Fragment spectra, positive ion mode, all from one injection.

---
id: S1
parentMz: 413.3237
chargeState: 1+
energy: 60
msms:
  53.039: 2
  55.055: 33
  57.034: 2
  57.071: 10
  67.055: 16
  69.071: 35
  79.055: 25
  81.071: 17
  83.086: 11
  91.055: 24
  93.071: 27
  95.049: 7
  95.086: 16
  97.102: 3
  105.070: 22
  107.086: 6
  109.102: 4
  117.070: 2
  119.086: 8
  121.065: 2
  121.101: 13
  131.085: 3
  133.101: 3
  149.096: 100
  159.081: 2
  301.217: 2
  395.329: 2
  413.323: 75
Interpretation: Low-mass fragments fit 119.086 C9H11+, 107.086 C8H11+, 105.070 C8H9+, 95.086 C7H11+, 95.049 C6H7O+, 93.071 C7H9+, 91.055 C7H7+, 83.086 C6H11+, 81.071 C6H9+, 79.055 C6H7+, 67.055 C5H7+. Often a marker: 91.055 (benzyl or tropylium); isomers are possible. No formula scored well. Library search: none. The spectrum may be mixed. RT 715 s.

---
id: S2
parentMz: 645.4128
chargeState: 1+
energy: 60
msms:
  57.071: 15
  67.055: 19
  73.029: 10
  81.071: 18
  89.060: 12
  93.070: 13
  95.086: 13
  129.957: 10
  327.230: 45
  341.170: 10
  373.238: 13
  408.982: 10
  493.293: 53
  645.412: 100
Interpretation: Low-mass fragments fit 95.086 C7H11+, 93.070 C7H9+, 89.060 C4H9O2+, 81.071 C6H9+, 73.029 C3H5O2+, 67.055 C5H7+. Often a marker: 89.060 (polyethylene glycol unit); isomers are possible. No formula scored well. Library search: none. RT 717 s.

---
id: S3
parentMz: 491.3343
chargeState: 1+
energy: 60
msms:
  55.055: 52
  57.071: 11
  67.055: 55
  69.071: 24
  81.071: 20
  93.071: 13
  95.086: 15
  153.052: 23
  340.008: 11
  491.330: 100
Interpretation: Low-mass fragments fit 95.086 C7H11+, 93.071 C7H9+, 81.071 C6H9+. No formula scored well. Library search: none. RT 717 s.

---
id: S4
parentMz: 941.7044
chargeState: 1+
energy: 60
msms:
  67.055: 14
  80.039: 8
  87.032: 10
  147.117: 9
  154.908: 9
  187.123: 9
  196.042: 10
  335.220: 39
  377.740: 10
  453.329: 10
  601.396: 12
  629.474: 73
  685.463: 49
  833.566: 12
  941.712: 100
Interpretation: Best ion formula, uncertain: C55H98NaO10+. The call may need more than this one scan. RT 745 s.

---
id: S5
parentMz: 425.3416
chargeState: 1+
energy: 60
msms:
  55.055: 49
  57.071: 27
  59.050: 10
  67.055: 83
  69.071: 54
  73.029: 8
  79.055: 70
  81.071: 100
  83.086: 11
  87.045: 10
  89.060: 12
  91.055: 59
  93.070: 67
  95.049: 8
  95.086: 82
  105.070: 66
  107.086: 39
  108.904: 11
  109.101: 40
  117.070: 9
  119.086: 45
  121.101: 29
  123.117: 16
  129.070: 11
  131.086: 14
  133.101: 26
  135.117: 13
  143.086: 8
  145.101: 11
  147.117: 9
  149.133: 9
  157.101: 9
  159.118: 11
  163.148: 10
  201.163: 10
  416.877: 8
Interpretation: Low-mass fragments fit 159.118 C12H15+, 149.133 C11H17+, 143.086 C11H11+, 135.117 C10H15+, 131.086 C10H11+, 123.117 C9H15+, 121.101 C9H13+, 119.086 C9H11+, 109.101 C8H13+, 107.086 C8H11+, 105.070 C8H9+, 95.086 C7H11+, 95.049 C6H7O+, 93.070 C7H9+, 91.055 C7H7+, 89.060 C4H9O2+, 87.045 C4H7O2+, 83.086 C6H11+, 81.071 C6H9+, 79.055 C6H7+. Often a marker: 91.055 (benzyl or tropylium); isomers are possible. No formula scored well. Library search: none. The spectrum may be mixed. RT 747 s.

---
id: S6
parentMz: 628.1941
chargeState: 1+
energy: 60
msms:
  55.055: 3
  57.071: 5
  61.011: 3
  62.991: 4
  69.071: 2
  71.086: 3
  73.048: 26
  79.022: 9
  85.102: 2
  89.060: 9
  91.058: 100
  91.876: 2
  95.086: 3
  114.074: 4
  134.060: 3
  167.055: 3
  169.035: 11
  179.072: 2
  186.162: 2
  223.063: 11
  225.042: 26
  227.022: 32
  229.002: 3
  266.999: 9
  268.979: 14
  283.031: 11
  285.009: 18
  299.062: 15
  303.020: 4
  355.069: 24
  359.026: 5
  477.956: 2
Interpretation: Reads as siloxane background ion. RT 762 s.

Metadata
Organism: Rattus norvegicus
Instrument: Thermo Q Exactive Orbitrap
Health: CCl4-induced liver fibrosis
Time: 2 weeks
Dose: 0.07875 g/kg body weight
Material: feces
Treatment: Rhododendron molle extract
Study: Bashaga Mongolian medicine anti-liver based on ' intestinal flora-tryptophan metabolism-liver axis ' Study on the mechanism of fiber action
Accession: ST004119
